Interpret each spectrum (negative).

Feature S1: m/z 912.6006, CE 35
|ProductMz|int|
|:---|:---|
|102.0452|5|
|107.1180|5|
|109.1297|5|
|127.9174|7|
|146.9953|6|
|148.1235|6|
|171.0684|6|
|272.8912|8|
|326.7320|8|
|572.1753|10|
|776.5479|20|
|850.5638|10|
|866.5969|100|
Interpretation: Tentative composition C49H87NO12P-. This ion alone may not settle the call. The spectrum may be mixed. Retention time: 690 s.

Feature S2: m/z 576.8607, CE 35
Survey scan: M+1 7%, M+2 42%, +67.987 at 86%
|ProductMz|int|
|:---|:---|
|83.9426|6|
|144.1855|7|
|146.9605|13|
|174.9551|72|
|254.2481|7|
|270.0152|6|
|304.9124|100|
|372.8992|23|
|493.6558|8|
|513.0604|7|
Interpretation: Likely inorganic or metal-containing ion. (p = 0.80). Retention time: 690 s.

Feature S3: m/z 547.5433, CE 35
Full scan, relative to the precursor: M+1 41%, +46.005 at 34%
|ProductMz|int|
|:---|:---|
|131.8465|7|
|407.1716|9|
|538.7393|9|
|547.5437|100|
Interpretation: Tentative composition C37H71O2-. This ion alone may not settle the call. Retention time: 690 s.

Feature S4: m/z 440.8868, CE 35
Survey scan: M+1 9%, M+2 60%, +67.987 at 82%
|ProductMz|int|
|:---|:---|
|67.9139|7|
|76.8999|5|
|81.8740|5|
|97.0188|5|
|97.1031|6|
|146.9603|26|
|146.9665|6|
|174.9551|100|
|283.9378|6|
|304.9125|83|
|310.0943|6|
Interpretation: Likely inorganic or metal-containing ion. This scan alone may not settle the call. (p = 0.78). Retention time: 691 s.

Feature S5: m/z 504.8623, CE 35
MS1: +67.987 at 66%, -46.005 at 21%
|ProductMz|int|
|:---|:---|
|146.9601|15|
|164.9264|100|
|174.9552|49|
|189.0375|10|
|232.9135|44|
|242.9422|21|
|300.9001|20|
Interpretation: Likely inorganic or metal-containing ion. (p = 0.80). Retention time: 691 s.

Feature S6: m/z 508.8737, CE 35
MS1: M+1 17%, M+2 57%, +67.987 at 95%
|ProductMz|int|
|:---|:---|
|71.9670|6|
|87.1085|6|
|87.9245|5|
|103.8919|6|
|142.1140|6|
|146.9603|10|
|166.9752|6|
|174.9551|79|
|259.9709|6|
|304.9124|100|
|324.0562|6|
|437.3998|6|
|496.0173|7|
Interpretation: Likely inorganic or metal-containing ion. (p = 0.80). Retention time: 691 s.

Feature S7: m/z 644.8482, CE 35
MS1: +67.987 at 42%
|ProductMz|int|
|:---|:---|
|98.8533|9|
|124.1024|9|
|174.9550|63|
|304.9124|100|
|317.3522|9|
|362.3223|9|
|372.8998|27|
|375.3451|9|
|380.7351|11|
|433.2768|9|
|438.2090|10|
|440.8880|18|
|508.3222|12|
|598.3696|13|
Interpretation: Likely inorganic or metal-containing ion. (p = 0.80). Retention time: 692 s.

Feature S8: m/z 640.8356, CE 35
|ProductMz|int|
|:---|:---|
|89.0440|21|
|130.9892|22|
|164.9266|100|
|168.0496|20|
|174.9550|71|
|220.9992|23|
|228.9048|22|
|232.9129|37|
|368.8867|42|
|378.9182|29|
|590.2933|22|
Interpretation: Likely inorganic or metal-containing ion. (p = 0.65) The spectrum may be mixed. Retention time: 692 s.

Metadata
Organism: Homo sapiens
Mass spectrometer: Obitrap ID-X Tribrid
This injection: decomposition stage: Skeletonised; clinical group: deceased body donor; method: HILIC, negative ESI, metabolomics; material: tibial bone; time: 219 days post-mortem
Title: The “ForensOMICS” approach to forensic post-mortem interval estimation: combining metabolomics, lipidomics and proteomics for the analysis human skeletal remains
